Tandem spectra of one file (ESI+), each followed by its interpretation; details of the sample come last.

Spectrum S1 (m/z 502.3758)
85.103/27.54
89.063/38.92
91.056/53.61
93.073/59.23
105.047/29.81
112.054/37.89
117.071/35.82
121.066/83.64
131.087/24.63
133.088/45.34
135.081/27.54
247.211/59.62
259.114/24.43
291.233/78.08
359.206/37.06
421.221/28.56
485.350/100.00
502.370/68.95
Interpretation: Precursor loses NH3 to 485.350. Low-mass fragments fit 85.103 C6H13+. Retention time: 3.7 min.

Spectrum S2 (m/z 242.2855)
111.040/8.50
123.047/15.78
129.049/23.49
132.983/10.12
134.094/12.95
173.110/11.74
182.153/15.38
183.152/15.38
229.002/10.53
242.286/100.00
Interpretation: Ion formula probably C16H36N+. Much of the strong signal is not assigned to this ion. Retention time: 5.0 min.

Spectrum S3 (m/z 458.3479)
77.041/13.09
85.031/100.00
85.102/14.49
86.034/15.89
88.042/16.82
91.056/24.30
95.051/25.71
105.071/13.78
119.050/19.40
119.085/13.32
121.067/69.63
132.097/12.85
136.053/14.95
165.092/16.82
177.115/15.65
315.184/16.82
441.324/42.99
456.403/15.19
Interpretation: Ion formula probably C25H48NO6+. A better scan would help confirm this. Retention time: 3.8 min.
Fragment ions: 77.041 C6H5+; 85.031 C4H5O2+; 85.102 C6H13+; 91.056 C7H7+; 95.051 C6H7O+; 105.071 C8H9+; 119.050 C8H7O+; 119.085 C9H11+; 121.067 C8H9O+; 165.092 C10H13O2+; 177.115 C8H17O4+; 315.184 C16H27O6+; 441.324 C25H45O6+ (loss of NH3)
Ranked candidates for C25H44O6 [M+NH4]+: CCCCCCC(C)(C)c1ccc(OCCOCCOCCOCCOCCO)cc1 18%; CCCCCCCCCc1ccc(OCCOCCOCCOCCOCCO)cc1 9%; other 73%

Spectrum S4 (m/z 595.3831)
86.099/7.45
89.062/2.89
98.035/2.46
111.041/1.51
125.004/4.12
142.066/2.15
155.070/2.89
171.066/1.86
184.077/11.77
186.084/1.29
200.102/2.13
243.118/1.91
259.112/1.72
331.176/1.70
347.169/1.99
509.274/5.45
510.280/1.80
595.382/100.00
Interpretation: Low-mass fragments fit 89.062 C4H9O2+, 86.099 C5H12N+. Often a marker: 89.062 (polyethylene glycol unit), 86.099 (leucine or isoleucine immonium); isomers are possible. Retention time: 3.8 min.

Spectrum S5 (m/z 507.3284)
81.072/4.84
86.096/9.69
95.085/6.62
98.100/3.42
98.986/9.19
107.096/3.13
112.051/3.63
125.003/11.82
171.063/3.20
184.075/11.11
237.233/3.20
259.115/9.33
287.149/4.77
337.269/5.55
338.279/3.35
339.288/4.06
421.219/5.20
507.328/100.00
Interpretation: Low-mass fragments fit 86.096 C5H12N+, 81.072 C6H9+. Retention time: 3.9 min.

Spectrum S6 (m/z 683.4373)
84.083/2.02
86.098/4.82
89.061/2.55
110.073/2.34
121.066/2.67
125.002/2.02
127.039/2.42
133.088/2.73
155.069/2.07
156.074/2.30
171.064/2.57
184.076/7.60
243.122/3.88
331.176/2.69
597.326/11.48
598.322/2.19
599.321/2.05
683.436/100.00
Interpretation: Low-mass fragments fit 89.061 C4H9O2+, 86.098 C5H12N+, 84.083 C5H10N+. Often a marker: 89.061 (polyethylene glycol unit), 84.083 (lysine or pipecolate immonium); isomers are possible. Retention time: 3.7 min.

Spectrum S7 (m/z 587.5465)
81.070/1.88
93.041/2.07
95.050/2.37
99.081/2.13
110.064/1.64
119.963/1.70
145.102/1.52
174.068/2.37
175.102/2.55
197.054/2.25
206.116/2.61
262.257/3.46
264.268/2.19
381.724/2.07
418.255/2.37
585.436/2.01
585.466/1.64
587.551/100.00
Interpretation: The ion is C36H72N2NaO2+. This ion alone may not settle the call. Retention time: 5.7 min.

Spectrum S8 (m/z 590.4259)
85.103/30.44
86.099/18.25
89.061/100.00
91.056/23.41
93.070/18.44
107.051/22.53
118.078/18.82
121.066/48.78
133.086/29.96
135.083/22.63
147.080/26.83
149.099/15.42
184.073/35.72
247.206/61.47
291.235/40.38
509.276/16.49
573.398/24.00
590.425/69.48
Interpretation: Precursor loses NH3 to 573.398. Low-mass fragments fit 89.061 C4H9O2+, 86.099 C5H12N+, 85.103 C6H13+. Often a marker: 89.061 (polyethylene glycol unit); isomers are possible. Retention time: 3.7 min.

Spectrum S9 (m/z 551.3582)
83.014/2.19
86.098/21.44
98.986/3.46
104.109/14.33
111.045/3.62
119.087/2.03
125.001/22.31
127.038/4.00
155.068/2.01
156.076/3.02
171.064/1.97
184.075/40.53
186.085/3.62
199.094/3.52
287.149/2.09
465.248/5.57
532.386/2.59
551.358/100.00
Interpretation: Low-mass fragments fit 104.109 C5H14NO+, 86.098 C5H12N+, 83.014 C4H3O2+. Often a marker: 104.109 (choline); isomers are possible. Retention time: 3.8 min.

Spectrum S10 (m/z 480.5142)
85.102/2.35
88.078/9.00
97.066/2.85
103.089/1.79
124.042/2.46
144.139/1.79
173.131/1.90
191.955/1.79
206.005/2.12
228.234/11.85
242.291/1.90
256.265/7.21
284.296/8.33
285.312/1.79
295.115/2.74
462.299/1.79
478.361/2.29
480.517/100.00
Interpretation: The ion is C32H66NO+. A better scan would help confirm this. Retention time: 5.9 min.

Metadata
Sample origin: Mus musculus
Instrument: maXis
Health: uninfected control
Material: heart tissue
Dataset: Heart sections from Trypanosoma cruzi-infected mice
